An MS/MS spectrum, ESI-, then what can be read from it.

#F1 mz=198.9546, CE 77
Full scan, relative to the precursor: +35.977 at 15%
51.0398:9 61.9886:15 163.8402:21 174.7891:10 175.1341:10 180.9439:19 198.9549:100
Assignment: Reads as inorganic or metal-containing ion. This scan alone may not settle the call. (p = 0.78). Retention 466 s.

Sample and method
Sample origin: Escherichia coli
Instrument: Thermo Orbitrap Exploris 240
Strain: clinical isolate
Material: bacterial cell pellet
Dose: 4x MIC
Time: 4 h
Study: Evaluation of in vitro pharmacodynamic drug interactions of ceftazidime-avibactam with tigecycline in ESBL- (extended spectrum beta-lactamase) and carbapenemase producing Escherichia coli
